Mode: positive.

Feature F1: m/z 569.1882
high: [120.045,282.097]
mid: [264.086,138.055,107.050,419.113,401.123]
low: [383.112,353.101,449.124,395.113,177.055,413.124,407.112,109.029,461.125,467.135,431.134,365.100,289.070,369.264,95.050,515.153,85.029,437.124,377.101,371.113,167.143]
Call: Composition C26H33O14+; not identified further. A better scan would help confirm this. Some main peaks are unassigned, so the spectrum may be mixed. Retention time: 279 s.

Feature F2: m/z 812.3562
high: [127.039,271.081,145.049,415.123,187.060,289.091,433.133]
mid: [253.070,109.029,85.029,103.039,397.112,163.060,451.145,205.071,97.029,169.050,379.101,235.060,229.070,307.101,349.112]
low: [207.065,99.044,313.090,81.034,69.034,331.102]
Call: Low-mass fragments fit 109.029 C6H5O2+, 103.039 C4H7O3+, 97.029 C5H5O2+, 85.029 C4H5O2+. Retention time: 281 s.

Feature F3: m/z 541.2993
high: [541.298 [C26H46NaO10+ precursor]]
mid: [239.200,307.263,363.251 [C20H36NaO4+],361.234 [C20H34NaO4+],123.117 [C9H15+],325.273,85.065 [C5H9O+],81.070 [C6H9+],109.101 [C8H13+],289.252,221.190 [C15H25O+]]
low: [95.086 [C7H11+],163.148 [C12H19+],113.060 [C6H9O2+],137.133 [C10H17+],257.212 [C15H29O3+],161.132 [C12H17+],111.081 [C7H11O+],149.133 [C11H17+],277.253 [C19H33O+],135.117 [C10H15+],121.101 [C9H13+],147.117 [C11H15+],203.179 [C15H23+],127.039,107.086 [C8H11+],99.081 [C6H11O+]]
Call: C26H46NaO10+; most likely C26H46O10 as [M+Na]+. No structure assigned. A better scan would help confirm this. Retention time: 285 s.

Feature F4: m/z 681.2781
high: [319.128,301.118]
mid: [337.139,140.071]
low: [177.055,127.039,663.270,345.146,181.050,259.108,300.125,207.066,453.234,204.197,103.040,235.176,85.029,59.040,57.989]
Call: Low-mass fragments fit 140.071 C7H10NO2+. Ranked ion formulas (unconfirmed): C34H41N4O11+ (score 0.08, explains 91%). Retention time: 285 s.

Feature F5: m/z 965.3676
high: [635.187,776.264 [C39H45NaO15+•],622.239,808.291,481.160]
mid: [750.278,933.334,636.192,667.209,743.286,654.263,464.157 [C22H26NO10+],779.305,915.319,604.233,620.220,127.040,482.168 [C22H28NO11+],637.196 [C37H30N2NaO7+],596.264,140.071 [C7H10NO2+],761.298,455.181,602.204,463.149,669.224,287.139,609.203]
Call: Tentative composition C50H58N2NaO16+. This ion alone may not settle the call. Retention time: 285 s.

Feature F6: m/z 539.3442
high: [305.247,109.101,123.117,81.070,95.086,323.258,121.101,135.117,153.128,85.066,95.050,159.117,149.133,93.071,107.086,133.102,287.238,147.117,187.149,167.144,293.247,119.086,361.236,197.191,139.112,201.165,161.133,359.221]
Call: Low-mass fragments fit 167.144 C11H19O+, 161.133 C12H17+, 159.117 C12H15+, 153.128 C10H17O+, 149.133 C11H17+, 147.117 C11H15+, 135.117 C10H15+, 133.102 C10H13+, 123.117 C9H15+, 121.101 C9H13+, 119.086 C9H11+, 109.101 C8H13+, 107.086 C8H11+, 95.086 C7H11+, 95.050 C6H7O+, 93.071 C7H9+, 85.066 C5H9O+, 81.070 C6H9+. Ranked ion formulas (unconfirmed): C27H47N4O7+ (score 0.15, explains 100%). Retention time: 285 s.

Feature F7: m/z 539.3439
high: [305.247,323.258,109.101 [C8H13+],123.117 [C9H15+],95.050 [C6H7O+],127.112 [C8H15O+],287.237 [C20H31O+],81.070 [C6H9+],121.101 [C9H13+],341.268 [C20H37O4+],135.117 [C10H15+],153.127 [C10H17O+],85.065 [C5H9O+],359.279 [C20H39O5+],95.086 [C7H11+],377.288,93.070 [C7H9+]]
mid: [107.086 [C8H11+],269.228 [C20H29+],147.117 [C11H15+],161.133 [C12H17+],149.133 [C11H17+],171.137,137.132 [C10H17+],189.164 [C14H21+],146.060,377.087,181.122 [C11H17O2+]]
Call: Tentative composition C26H51O11+. This ion alone may not settle the call. Retention time: 279 s.

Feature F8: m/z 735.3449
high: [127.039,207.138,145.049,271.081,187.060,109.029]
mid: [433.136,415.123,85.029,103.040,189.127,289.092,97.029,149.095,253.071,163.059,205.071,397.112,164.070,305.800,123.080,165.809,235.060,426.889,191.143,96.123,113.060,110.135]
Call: Low-mass fragments fit 113.060 C6H9O2+, 109.029 C6H5O2+, 103.040 C4H7O3+, 97.029 C5H5O2+, 85.029 C4H5O2+. Retention time: 283 s.

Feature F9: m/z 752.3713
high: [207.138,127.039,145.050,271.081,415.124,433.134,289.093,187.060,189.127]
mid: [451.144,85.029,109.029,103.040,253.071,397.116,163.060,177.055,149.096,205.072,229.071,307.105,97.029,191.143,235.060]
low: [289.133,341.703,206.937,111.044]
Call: Low-mass fragments fit 149.096 C10H13O+, 109.029 C6H5O2+, 103.040 C4H7O3+, 97.029 C5H5O2+, 85.029 C4H5O2+. Retention time: 283 s.

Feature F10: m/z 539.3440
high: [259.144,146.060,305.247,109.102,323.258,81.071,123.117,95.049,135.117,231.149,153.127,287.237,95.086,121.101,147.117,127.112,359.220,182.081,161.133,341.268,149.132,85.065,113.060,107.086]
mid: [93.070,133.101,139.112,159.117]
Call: Low-mass fragments fit 161.133 C12H17+, 159.117 C12H15+, 149.132 C11H17+, 147.117 C11H15+, 139.112 C9H15O+, 135.117 C10H15+, 133.101 C10H13+, 123.117 C9H15+, 121.101 C9H13+, 113.060 C6H9O2+, 109.102 C8H13+, 107.086 C8H11+, 95.086 C7H11+, 95.049 C6H7O+, 93.070 C7H9+, 85.065 C5H9O+, 81.071 C6H9+. Ranked ion formulas (unconfirmed): C27H47N4O7+ (score 0.16, explains 100%). Retention time: 283 s.

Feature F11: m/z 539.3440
high: [109.101 [C8H13+],305.247,323.257,123.117 [C9H15+],95.086 [C7H11+],81.071 [C6H9+],95.050 [C6H7O+],121.101 [C9H13+],153.127 [C10H17O+],85.065 [C5H9O+],135.117 [C10H15+],137.132 [C10H17+],127.112 [C8H15O+],139.112 [C9H15O+],147.117 [C11H15+],69.071 [C5H9+],93.071 [C7H9+],107.086 [C8H11+],161.133 [C12H17+],146.060,287.238 [C20H31O+],269.228 [C20H29+],149.133 [C11H17+],213.164 [C16H21+],119.086 [C9H11+],293.248 [C19H33O2+],151.112 [C10H15O+],133.102 [C10H13+]]
Call: Tentative composition C26H51O11+. This ion alone may not settle the call. Retention time: 280 s.

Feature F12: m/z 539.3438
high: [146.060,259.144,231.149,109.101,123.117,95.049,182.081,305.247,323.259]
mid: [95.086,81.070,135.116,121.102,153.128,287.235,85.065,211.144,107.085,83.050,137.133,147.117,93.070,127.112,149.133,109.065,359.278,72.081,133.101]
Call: Low-mass fragments fit 149.133 C11H17+, 147.117 C11H15+, 137.133 C10H17+, 135.116 C10H15+, 133.101 C10H13+, 123.117 C9H15+, 121.102 C9H13+, 109.101 C8H13+, 109.065 C7H9O+, 107.085 C8H11+, 95.086 C7H11+, 95.049 C6H7O+, 93.070 C7H9+, 85.065 C5H9O+, 83.050 C5H7O+, 81.070 C6H9+, 72.081 C4H10N+. Ranked ion formulas (unconfirmed): C27H47N4O7+ (score 0.16, explains 100%). Retention time: 282 s.

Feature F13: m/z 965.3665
high: [635.186,776.266,622.238,808.295,481.160]
mid: [750.289,636.192,464.154,667.213,596.263,482.169 [C22H28NO11+],637.200 [C30H34N2NaO12+],761.301,604.224,933.349,743.293,578.248,609.209,779.310,313.120,654.263,177.054 [C10H9O3+],620.222 [C26H38NO16+],483.179,310.127 [C13H21NNaO6+],463.152,455.180,965.370 [C50H58N2NaO16+ precursor]]
Call: Tentative composition C50H58N2NaO16+. This ion alone may not settle the call. Retention time: 284 s.

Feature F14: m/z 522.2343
high: [298.092 [C13H16NO7+],136.039 [C7H6NO2+],316.102 [C13H18NO8+],154.050 [C7H8NO3+],280.082 [C13H14NO6+]]
mid: [207.138 [C13H19O2+],189.127 [C13H17O+],95.086 [C7H11+],123.081 [C8H11O+],149.097 [C10H13O+],127.039,161.132 [C12H17+]]
low: [97.029 [C5H5O2+],85.065,151.075,135.117,109.029,107.085,165.127,121.101,95.050,256.082,348.797,85.029,113.060,95.091,504.221,83.050]
Call: Tentative composition C26H36NO10+. Retention time: 281 s.

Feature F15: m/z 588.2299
high: [139.039 [C7H7O3+],157.049 [C7H9O4+],127.039,283.081 [C13H15O7+],109.029 [C6H5O2+],211.060 [C10H11O5+],301.092 [C13H17O8+],111.045 [C6H7O2+]]
mid: [265.071 [C13H13O6+],202.108 [C9H16NO4+],109.065 [C7H9O+],129.091 [C7H13O2+],168.859,95.066,71.900]
Call: Tentative composition C26H38NO14+. Retention time: 280 s.

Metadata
Source: Chamaedorea metallica
MS platform: Orbitrap Fusion
Sample metadata: setting: botanical garden, adult live plants; material: leaf
Data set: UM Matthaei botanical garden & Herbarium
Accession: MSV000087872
